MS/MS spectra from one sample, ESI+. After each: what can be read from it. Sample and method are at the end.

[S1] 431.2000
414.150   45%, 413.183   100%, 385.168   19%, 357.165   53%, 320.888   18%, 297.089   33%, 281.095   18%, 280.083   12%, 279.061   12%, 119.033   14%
Tentative composition C22H32NaO7+. This scan alone may not settle the call. Much of the strong signal is not assigned to this ion. RT 11.6 min.

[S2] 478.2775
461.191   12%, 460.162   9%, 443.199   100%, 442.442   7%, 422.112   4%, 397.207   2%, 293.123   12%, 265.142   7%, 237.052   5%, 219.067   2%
The ion is C26H40NO7+. This scan alone may not settle the call. Much of the strong signal is not assigned to this ion. RT 11.6 min.

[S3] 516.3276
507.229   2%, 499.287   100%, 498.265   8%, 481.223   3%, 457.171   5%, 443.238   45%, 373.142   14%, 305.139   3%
Tentative formulas, best first: C23H51NO9P+ 0.19. RT 11.6 min.

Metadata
Sample origin: Homo sapiens
Mass spectrometer: LTQ Orbitrap Velos
Preparation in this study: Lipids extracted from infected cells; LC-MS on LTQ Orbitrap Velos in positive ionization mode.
Strain: 2B4
Material: cells
Time: 72 h post-infection
Treatment: icSARS-CoV delta ORF6 mutant infection
Method: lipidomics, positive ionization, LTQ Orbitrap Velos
Dose: MOI 5
Project: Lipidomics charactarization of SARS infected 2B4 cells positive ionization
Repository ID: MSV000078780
